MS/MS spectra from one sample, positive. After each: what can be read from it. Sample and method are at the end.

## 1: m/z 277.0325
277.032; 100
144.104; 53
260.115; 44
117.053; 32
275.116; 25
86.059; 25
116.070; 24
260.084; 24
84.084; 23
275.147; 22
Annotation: Small ions: 116.070 C5H10NO2+. Observed at 0.3 min.

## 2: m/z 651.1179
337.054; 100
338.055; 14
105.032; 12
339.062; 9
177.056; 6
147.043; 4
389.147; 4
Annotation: Tentative composition C26H28NaO18+. A better scan would help confirm this. Estimated probability 0.74. Observed at 1.1 min.

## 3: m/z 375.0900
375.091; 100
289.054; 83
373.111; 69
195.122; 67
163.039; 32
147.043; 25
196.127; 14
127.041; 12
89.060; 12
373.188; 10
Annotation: The ion is C13H20NaO11+. A better scan would help confirm this. Observed at 1.2 min.

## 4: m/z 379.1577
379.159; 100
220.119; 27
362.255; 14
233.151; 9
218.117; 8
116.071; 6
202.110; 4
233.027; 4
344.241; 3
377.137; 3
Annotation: Small ions: 116.071 C5H10NO2+. Observed at 1.2 min.

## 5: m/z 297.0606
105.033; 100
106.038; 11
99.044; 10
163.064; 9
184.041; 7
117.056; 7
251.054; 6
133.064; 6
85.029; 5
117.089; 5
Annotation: Likely formula C13H12O8 ([M+H]+, ion C13H13O8+). Estimated probability 0.77. Observed at 0.7 min.

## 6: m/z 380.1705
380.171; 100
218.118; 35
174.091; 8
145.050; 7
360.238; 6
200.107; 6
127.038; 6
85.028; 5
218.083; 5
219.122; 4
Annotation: Losses from the precursor: C6H10O5 to 218.118, C6H12O6 to 200.107. Tentative composition C19H26NO7+. Estimated probability 0.72. Observed at 1.5 min.

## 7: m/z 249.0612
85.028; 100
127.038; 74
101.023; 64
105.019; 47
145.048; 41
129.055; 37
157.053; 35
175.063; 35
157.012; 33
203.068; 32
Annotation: Tentative composition C9H13O8+. A better scan would help confirm this. Observed at 1.2 min.

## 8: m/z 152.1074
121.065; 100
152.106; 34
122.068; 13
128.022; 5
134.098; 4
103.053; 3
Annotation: Losses from the precursor: CH5N to 121.065. The ion is C9H14NO+. A better scan would help confirm this. Estimated probability 0.98. Observed at 0.5 min.

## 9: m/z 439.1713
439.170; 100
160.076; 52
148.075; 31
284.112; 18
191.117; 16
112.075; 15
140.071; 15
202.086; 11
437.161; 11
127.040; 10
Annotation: Likely formula C20H26N2O9 ([M+H]+, ion C20H27N2O9+). A better scan would help confirm this. Estimated probability 0.83. Observed at 1.3 min.
Chance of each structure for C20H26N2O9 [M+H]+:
  CNCCc1c[nH]c2ccc(OC3OC(COC(=O)CC(=O)O)C(O)C(O)C3O)cc12 (in silico) (0.10)
  not listed (0.90)

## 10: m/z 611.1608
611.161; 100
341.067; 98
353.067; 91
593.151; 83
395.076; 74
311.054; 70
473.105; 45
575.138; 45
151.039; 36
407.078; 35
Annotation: Losses from the precursor: H2O to 593.151, 2 H2O to 575.138. The ion is C27H31O16+. Observed at 1.6 min.

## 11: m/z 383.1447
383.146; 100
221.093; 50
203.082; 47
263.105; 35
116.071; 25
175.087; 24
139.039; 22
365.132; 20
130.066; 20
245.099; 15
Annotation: Losses from the precursor: C6H12O6 to 203.082. Likely formula C17H22N2O8 ([M+H]+, ion C17H23N2O8+). Estimated probability 0.77. Observed at 0.6 min.

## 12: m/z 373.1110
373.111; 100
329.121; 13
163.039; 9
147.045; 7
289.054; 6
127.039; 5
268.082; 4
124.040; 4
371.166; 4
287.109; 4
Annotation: Losses from the precursor: CO2 to 329.121. Tentative composition C14H22NaO10+. Estimated probability 0.71. Observed at 1.3 min.

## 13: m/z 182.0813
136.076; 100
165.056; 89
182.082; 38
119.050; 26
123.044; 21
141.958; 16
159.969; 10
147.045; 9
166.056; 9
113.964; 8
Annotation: Losses from the precursor: NH3 to 165.056, CH2O2 to 136.076. Tyrosine, NC(Cc1ccc(O)cc1)C(=O)O; C9H11NO3, [M+H]+. No standard was run. A better scan would help confirm this. Estimated probability 0.91. Observed at 0.5 min.
Chance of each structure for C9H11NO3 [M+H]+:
  Tyrosine, NC(Cc1ccc(O)cc1)C(=O)O (0.91)
  not listed (0.09)

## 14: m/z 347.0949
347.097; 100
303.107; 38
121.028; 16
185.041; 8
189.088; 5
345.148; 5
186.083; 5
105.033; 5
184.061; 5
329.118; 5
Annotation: Losses from the precursor: C6H10O5 to 185.041. Tentative composition C12H20NaO10+. Observed at 1.1 min.

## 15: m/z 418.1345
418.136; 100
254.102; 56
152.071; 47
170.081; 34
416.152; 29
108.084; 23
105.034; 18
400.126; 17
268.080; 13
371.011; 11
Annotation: Tentative composition C17H24NO11+. Estimated probability 0.61. Observed at 0.8 min.
Chance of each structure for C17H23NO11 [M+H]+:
  Cc1ncc(COC2OC(COC(=O)CC(=O)O)C(O)C(O)C2O)c(CO)c1O (0.38)
  not listed (0.62)

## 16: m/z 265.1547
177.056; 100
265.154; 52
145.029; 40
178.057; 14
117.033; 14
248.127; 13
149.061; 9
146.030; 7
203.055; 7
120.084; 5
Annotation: The ion is C14H21N2O3+. A better scan would help confirm this. Observed at 0.7 min.

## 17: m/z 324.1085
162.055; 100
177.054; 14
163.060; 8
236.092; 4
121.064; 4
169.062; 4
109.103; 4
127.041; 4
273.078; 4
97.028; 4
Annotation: Losses from the precursor: C6H10O5 to 162.055. Tentative composition C15H18NO7+. Estimated probability 0.62. Observed at 1.2 min.

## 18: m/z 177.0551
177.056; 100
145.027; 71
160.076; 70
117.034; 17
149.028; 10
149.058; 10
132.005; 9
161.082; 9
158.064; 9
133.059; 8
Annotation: Losses from the precursor: C2H4O2 to 117.034. Tentative composition C10H9O3+. Possibly formed in the source. Observed at 0.7 min.

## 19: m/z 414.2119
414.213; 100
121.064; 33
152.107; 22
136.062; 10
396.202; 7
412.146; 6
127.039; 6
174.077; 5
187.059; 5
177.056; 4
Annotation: Losses from the precursor: H2O to 396.202. Small ions: 152.107 C9H14NO+, 127.039 C6H7O3+. Observed at 1.4 min.

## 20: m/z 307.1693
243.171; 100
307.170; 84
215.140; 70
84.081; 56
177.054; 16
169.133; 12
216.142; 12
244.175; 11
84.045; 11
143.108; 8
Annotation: Small ions: 84.081 C5H10N+, 84.045 C4H6NO+. Commonly read as 84.081 (lysine or pipecolate immonium), though other structures fit. Candidate ion formulas, none certain: C13H27N2O4S+ (52% of fragment height). If right, neutral C13H26N2O4S, [M+H]+. Observed at 1.3 min.

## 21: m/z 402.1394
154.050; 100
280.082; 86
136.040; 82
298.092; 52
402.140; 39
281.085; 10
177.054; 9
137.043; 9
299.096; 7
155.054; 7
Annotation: Likely formula C17H23NO10 ([M+H]+, ion C17H24NO10+). Estimated probability 0.80. Observed at 1.3 min.
Chance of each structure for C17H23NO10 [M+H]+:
  CC(C)(OC1OC(COC(=O)c2cc(N)ccc2O)C(O)C(O)C1O)C(=O)O (in silico) (0.16)
  CC(CC(=O)O)OC1OC(COC(=O)c2cc(N)ccc2O)C(O)C(O)C1O (in silico) (0.03)
  not listed (0.81)

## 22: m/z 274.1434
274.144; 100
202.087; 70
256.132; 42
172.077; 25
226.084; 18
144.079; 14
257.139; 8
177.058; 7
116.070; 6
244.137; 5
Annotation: Losses from the precursor: H2O to 256.132. Likely formula C16H19NO3 ([M+H]+, ion C16H20NO3+). Class: Quinolines and derivatives. A better scan would help confirm this. Estimated probability 0.77. Observed at 1.5 min.
Chance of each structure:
  Orijanone, COc1c(CC(=O)C(C)C)c(=O)n(C)c2ccccc12 as [M+H]+ (0.08)
  COc1c2c(nc3c(C)cccc13)OC(C(C)(C)O)C2 as [M+H]+ (in silico) (0.08)
  Edulinine, COc1c(CC(O)C(C)(C)O)c(=O)n(C)c2ccccc12 as [M+H-H2O]+ (0.06)
  COc1c(CC2OC2(C)C)c(=O)n(C)c2ccccc12 as [M+H]+ (0.03)
  not listed (0.75)

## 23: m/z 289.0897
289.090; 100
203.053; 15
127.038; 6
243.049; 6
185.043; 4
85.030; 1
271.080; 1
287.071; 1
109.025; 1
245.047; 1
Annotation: Losses from the precursor: C6H10O5 to 127.038. Likely formula C10H18O8 ([M+Na]+, ion C10H18NaO8+). A better scan would help confirm this. Estimated probability 0.91. Observed at 0.6 min.
Chance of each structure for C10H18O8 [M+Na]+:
  CC(C)(OC1OC(CO)C(O)C(O)C1O)C(=O)O (0.17)
  not listed (0.83)

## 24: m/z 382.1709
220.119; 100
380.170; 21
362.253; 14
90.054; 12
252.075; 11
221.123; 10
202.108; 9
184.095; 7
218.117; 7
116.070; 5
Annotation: Losses from the precursor: C6H10O5 to 220.119. [M+H]+ of C15H27NO10; a weak lead is CC(C)(COC1OC(CO)C(O)C(O)C1O)C(O)C(=O)NCCC(=O)O or something close to it. Class: Fatty Acyls. Estimated probability 0.57. Observed at 1.2 min.
Chance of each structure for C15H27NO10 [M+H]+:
  CC(C)(COC1OC(CO)C(O)C(O)C1O)C(O)C(=O)NCCC(=O)O (0.18)
  not listed (0.82)

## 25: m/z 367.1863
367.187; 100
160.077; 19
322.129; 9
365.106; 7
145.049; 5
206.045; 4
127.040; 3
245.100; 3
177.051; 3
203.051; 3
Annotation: Losses from the precursor: C2H7N to 322.129. Tentative composition C18H27N2O6+. Estimated probability 0.80. Observed at 0.7 min.
Chance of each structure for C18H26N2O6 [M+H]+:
  CN(C)CCc1c[nH]c2ccc(OC3OC(CO)C(O)C(O)C3O)cc12 (0.16)
  COc1ccc2c(c1)c(CN(C)C)cn2C1OC(CO)C(O)C(O)C1O (in silico) (0.05)
  CN(C)CCc1c[nH]c2cccc(OC(=O)OCC(CO)(CO)CO)c12 (0.04)
  CN(C)CCc1c[nH]c2cccc(OC3(CO)OC(CO)C(O)C3O)c12 (0.04)
  CN(C)CCc1c[nH]c2c(OC3OC(CO)C(O)C(O)C3O)cccc12 (0.03)
  not listed (0.68)

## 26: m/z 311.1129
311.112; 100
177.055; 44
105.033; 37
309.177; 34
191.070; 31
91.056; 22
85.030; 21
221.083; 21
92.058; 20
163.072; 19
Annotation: Tentative composition C15H19O7+. Observed at 1.4 min.

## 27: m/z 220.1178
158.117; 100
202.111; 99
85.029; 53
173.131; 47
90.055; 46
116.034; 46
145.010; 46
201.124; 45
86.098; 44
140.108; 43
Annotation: Small ions: 158.117 C8H16NO2+, 90.055 C3H8NO2+, 85.029 C4H5O2+. Observed at 0.9 min.

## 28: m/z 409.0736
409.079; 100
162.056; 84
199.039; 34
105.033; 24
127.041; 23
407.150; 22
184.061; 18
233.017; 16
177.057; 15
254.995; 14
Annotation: No confident match or formula. Observed at 1.1 min.

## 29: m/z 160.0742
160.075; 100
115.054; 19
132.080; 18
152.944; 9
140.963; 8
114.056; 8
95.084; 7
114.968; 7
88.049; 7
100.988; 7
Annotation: Losses from the precursor: CO to 132.080. Small ions: 115.054 C9H7+. Observed at 0.7 min.

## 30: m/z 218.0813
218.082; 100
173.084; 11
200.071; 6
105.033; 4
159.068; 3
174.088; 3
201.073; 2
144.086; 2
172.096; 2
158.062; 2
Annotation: Losses from the precursor: H2O to 200.071. The ion is C12H12NO3+. A better scan would help confirm this. Estimated probability 0.96. Observed at 1.4 min.

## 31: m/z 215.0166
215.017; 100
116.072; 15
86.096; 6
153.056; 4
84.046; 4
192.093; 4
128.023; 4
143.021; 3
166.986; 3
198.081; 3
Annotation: No annotation. Observed at 0.4 min.

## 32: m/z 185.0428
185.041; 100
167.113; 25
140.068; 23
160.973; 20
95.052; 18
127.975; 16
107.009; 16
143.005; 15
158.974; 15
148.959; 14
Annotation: Not annotated. Observed at 0.9 min.

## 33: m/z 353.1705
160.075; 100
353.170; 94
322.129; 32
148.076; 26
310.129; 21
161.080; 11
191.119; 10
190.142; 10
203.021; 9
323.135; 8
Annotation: Losses from the precursor: CH5N to 322.129. [M+H]+ of C17H24N2O6; a weak lead is CNCCc1c[nH]c2ccc(OC3OC(CO)C(O)C(O)C3O)cc12 or something close to it. Estimated probability 0.60. Observed at 0.6 min.
Chance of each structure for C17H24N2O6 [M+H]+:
  CNCCc1c[nH]c2ccc(OC3OC(CO)C(O)C(O)C3O)cc12 (0.60)
  CNCCc1c[nH]c2cc(OC3OC(CO)C(O)C(O)C3O)ccc12 (in silico) (0.03)
  not listed (0.37)

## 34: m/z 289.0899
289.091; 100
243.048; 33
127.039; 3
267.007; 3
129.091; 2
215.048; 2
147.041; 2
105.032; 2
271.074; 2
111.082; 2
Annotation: Losses from the precursor: C2H6O to 243.048. Tentative composition C10H18NaO8+. Estimated probability 0.51. Observed at 1.1 min.

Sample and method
Source: Citrus sinensis
Acquired on: maXis 4G
Preparation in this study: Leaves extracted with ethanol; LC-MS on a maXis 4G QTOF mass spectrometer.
Method: maXis 4G LC-MS
Material: leaf
Extract: ethanol
Study: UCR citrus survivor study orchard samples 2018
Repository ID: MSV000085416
